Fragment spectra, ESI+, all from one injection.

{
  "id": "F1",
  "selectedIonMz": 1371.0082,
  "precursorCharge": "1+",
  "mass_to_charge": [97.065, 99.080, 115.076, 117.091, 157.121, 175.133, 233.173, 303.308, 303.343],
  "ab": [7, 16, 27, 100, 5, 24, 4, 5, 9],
  "ion": ["C6H9O+", "C6H11O+", "C6H11O2+", "C6H13O2+", "", "C9H19O3+", "", "", ""]
}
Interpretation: [M+NH4]+ of C69H140O24; best candidate, uncertain: CC(O)COC(C)COC(C)COC(C)COC(C)COC(C)COC(C)COC(C)COC(C)COC(C)COC(C)COC(C)COC(C)COC(C)COC(C)COC(C)COC(C)COC(C)COC(C)COC(C)COC(C)COC(C)COC(C)CO. RT = 352 s.
Chance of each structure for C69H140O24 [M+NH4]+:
  CC(O)COC(C)COC(C)COC(C)COC(C)COC(C)COC(C)COC(C)COC(C)COC(C)COC(C)COC(C)COC(C)COC(C)COC(C)COC(C)COC(C)COC(C)COC(C)COC(C)COC(C)COC(C)COC(C)CO 65%
  none of these 35%

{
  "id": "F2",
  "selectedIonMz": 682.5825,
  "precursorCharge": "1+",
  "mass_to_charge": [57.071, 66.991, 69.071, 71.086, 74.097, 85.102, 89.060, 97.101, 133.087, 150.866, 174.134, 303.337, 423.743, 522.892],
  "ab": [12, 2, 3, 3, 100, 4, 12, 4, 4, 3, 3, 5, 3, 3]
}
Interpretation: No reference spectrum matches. Formula: undetermined. Low-mass fragments fit 89.060 C4H9O2+, 74.097 C4H12N+. RT = 353 s

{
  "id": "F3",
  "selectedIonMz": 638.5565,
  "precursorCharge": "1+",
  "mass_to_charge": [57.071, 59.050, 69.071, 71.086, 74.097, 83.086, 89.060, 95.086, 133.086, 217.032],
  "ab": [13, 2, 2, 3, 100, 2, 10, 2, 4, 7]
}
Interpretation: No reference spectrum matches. Formula: undetermined. Low-mass fragments fit 89.060 C4H9O2+, 74.097 C4H12N+. RT = 353 s

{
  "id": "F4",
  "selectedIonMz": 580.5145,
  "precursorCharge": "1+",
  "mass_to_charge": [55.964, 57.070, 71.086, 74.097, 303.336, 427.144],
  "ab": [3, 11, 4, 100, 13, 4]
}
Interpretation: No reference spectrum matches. Formula: undetermined. Low-mass fragments fit 74.097 C4H12N+, 57.070 C4H9+. RT = 354 s

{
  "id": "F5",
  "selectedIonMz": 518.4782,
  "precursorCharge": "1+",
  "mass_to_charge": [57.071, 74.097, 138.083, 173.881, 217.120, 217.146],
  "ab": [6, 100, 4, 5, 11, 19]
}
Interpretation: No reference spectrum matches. Formula candidates: C30H64NO5+ (score 0.31, explains 59%). Low-mass fragments fit 74.097 C4H12N+. RT = 354 s

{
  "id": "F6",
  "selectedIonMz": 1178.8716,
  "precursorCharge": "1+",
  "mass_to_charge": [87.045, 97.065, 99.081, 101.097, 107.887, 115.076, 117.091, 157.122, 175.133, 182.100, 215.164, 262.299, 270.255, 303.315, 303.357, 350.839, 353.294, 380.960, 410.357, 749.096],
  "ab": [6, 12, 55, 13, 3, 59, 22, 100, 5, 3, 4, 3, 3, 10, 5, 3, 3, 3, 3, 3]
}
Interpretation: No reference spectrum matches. Formula: undetermined. Low-mass fragments fit 157.122 C9H17O2+, 117.091 C6H13O2+, 115.076 C6H11O2+, 101.097 C6H13O+, 99.081 C6H11O+, 97.065 C6H9O+, 87.045 C4H7O2+. RT = 355 s

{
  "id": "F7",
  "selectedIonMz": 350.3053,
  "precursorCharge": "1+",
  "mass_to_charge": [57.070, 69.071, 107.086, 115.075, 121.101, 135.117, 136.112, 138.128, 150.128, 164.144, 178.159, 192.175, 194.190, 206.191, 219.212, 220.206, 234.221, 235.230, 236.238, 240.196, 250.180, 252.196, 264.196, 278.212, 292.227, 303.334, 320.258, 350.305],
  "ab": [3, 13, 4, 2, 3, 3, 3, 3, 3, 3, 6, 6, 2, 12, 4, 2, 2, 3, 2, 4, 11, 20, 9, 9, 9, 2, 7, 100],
  "ion": ["C4H9+", "C5H9+", "C8H11+", "C6H11O2+", "C9H13+", "C10H15+", "C9H14N+", "C9H16N+", "C10H16N+", "C11H18N+ (loss of C11H22O2)", "C12H20N+ (loss of C10H20O2)", "C13H22N+ (loss of C9H18O2)", "", "C14H24N+ (loss of C8H16O2)", "C16H27+ (loss of C6H13NO2)", "", "", "", "C16H30N+ (loss of C6H10O2)", "C14H26NO2+ (loss of C8H14)", "C15H24NO2+ (loss of C7H16)", "C15H26NO2+ (loss of C7H14)", "C16H26NO2+ (loss of C6H14)", "C17H28NO2+ (loss of C5H12)", "C18H30NO2+ (loss of C4H10)", "", "", "C22H40NO2+ (precursor)"]
}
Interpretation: Ion C22H40NO2+, likely [M+H]+ of C22H39NO2; structure open. RT = 356 s

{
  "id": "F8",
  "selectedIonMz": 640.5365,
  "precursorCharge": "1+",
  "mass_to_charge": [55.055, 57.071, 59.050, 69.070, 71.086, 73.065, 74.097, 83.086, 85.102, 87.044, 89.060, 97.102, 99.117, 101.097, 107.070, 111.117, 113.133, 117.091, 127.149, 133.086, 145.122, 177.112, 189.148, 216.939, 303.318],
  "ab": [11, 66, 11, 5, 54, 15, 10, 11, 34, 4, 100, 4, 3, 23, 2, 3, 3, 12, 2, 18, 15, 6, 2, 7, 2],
  "ion": ["C4H7+", "C4H9+", "C3H7O+", "C5H9+", "C5H11+", "C4H9O+", "", "C6H11+", "C6H13+", "", "", "", "", "C6H13O+", "", "", "", "C6H13O2+", "", "", "C8H17O2+", "", "", "", ""]
}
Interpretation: [M+NH4]+ of C34H70O9; a weak lead is CCCCCCCCCCCCCCCCCCOCCOCCOCCOCCOCCOCCOCCOCCO or something close to it. Class: Organooxygen compounds. RT = 358 s.
Chance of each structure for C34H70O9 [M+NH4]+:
  CCCCCCCCCCCCCCCCCCOCCOCCOCCOCCOCCOCCOCCOCCO 61%
  none of these 39%

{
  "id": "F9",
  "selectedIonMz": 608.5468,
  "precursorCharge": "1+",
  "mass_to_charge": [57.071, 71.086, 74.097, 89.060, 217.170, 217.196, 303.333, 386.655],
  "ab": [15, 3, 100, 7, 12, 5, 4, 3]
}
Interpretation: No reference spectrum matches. Formula: undetermined. Low-mass fragments fit 89.060 C4H9O2+, 74.097 C4H12N+, 57.071 C4H9+. RT = 358 s

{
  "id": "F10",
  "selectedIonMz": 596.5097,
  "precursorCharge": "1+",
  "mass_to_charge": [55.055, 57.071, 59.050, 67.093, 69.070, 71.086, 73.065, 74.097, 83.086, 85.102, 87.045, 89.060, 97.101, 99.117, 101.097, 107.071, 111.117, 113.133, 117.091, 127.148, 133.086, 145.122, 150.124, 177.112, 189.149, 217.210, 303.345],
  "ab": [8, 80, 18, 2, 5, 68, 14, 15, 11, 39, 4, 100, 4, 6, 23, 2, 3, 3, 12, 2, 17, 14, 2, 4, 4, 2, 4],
  "ion": ["C4H7+", "C4H9+", "C3H7O+", "", "C5H9+", "C5H11+", "C4H9O+", "", "C6H11+", "C6H13+", "C4H7O2+", "", "C7H13+", "C7H15+", "C6H13O+", "", "", "", "C6H13O2+", "", "", "C8H17O2+", "", "", "C10H21O3+", "", ""]
}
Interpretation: Ion C32H70NO8+, likely [M+NH4]+ of C32H66O8; structure open. Class: Organooxygen compounds. RT = 359 s.
Chance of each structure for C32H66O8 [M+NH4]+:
  CCCCCCCCCCCCCCCCCCOCCOCCOCCOCCOCCOCCOCCO 49%
  none of these 51%

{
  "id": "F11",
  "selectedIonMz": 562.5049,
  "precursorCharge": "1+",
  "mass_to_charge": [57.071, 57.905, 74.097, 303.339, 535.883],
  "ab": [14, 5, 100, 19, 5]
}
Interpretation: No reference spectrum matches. Formula candidates: C32H68NO6+ (score 0.25, explains 44%). Low-mass fragments fit 74.097 C4H12N+. RT = 360 s

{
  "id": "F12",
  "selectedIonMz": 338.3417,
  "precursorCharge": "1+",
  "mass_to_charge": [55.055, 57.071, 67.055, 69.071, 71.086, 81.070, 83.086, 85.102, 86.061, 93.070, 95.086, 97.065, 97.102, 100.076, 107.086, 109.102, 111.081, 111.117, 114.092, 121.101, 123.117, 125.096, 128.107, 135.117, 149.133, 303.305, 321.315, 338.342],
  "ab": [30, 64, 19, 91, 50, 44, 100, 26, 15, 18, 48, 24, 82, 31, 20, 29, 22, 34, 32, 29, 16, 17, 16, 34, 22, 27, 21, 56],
  "ion": ["C4H7+", "C4H9+", "C5H7+", "C5H9+", "C5H11+", "C6H9+", "C6H11+", "C6H13+", "C4H8NO+", "C7H9+", "C7H11+", "C6H9O+", "C7H13+", "C5H10NO+", "C8H11+", "C8H13+", "C7H11O+", "C8H15+", "C6H12NO+", "C9H13+", "C9H15+", "C8H13O+", "C7H14NO+", "C10H15+", "C11H17+ (loss of C11H27NO)", "C22H39+ (loss of H2O + NH3)", "", "C22H44NO+ (precursor)"]
}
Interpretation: Ion C22H44NO+, likely [M+H]+ of C22H43NO; structure open. Class: Fatty Acyls. RT = 364 s

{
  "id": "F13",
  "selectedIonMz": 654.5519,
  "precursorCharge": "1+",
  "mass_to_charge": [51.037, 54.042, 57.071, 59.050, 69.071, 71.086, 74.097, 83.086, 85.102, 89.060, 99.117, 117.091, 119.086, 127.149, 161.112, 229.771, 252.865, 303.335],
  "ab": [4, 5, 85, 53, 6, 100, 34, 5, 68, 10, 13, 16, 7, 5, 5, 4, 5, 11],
  "ion": ["", "", "C4H9+", "C3H7O+", "C5H9+", "C5H11+", "", "C6H11+", "C6H13+", "", "C7H15+", "C6H13O2+", "C9H11+", "C9H19+", "", "", "", ""]
}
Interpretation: Ion formula probably C35H76NO9+. Class: Organooxygen compounds. RT = 368 s

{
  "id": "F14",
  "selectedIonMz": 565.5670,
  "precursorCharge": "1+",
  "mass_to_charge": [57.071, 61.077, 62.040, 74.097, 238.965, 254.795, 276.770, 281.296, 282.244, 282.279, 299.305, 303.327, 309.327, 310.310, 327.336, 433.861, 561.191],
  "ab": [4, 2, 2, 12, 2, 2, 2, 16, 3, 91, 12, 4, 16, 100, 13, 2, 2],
  "ion": ["", "", "", "C4H12N+", "", "", "", "C18H37N2+", "", "C18H36NO+", "", "", "C20H41N2+", "C20H40NO+", "", "", ""]
}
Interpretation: [M+H]+ of C36H72N2O2; probably N-[2-(hexadecanoylamino)ethyl]octadecanamide, CCCCCCCCCCCCCCCCCC(=O)NCCNC(=O)CCCCCCCCCCCCCCC or a near isomer. RT = 370 s.
Chance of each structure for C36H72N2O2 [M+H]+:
  N-[2-(hexadecanoylamino)ethyl]octadecanamide, CCCCCCCCCCCCCCCCCC(=O)NCCNC(=O)CCCCCCCCCCCCCCC 72%
  none of these 28%

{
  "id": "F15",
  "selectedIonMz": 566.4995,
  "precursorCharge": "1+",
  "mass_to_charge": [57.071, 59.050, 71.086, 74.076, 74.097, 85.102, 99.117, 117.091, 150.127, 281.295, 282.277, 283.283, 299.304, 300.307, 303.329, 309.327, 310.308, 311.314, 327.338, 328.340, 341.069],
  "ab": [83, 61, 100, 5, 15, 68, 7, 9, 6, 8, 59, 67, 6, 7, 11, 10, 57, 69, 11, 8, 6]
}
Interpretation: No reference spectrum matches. Formula: undetermined. Low-mass fragments fit 117.091 C6H13O2+, 99.117 C7H15+, 85.102 C6H13+, 74.097 C4H12N+, 71.086 C5H11+. RT = 373 s

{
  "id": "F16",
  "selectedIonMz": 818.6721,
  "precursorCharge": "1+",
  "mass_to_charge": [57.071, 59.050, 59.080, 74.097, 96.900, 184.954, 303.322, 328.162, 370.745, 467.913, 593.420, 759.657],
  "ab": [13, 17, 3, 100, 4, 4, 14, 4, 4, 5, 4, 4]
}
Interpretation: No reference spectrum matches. Formula: undetermined. Low-mass fragments fit 74.097 C4H12N+, 59.050 C3H7O+. RT = 380 s

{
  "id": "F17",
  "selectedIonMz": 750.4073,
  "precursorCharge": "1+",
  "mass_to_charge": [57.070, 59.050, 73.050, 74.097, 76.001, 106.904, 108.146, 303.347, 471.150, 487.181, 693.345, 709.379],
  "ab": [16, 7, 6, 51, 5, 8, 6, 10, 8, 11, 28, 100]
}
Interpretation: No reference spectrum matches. Formula candidates: C39H60NO13+ (score 0.11, explains 62%). Low-mass fragments fit 74.097 C4H12N+, 59.050 C3H7O+, 57.070 C4H9+. RT = 385 s

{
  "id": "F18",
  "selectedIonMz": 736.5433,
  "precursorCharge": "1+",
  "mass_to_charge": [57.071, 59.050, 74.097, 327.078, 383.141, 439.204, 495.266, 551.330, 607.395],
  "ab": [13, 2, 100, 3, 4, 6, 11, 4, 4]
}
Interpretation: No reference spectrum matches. Formula candidates: C46H75NO4P+ (score 0.14, explains 67%). Low-mass fragments fit 74.097 C4H12N+. RT = 389 s

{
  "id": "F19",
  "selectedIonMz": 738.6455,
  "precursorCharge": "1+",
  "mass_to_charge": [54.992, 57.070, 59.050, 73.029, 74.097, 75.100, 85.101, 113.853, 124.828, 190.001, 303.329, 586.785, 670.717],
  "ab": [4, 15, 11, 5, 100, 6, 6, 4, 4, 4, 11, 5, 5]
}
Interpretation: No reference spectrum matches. Formula: undetermined. Low-mass fragments fit 85.101 C6H13+, 74.097 C4H12N+, 73.029 C3H5O2+, 59.050 C3H7O+, 57.070 C4H9+. RT = 393 s

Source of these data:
Organism listed for the study: Staphylococcus
MS platform: Q Exactive HF
Study design: Butanol-extracted peptides from bacterial culture supernatants of Staphylococcus were analysed by non-targeted LC-MS/MS. The design includes heterologous expression of an antimicrobial peptide gene cluster and knockouts of individual cluster genes, plus cultures in different media.
Preparation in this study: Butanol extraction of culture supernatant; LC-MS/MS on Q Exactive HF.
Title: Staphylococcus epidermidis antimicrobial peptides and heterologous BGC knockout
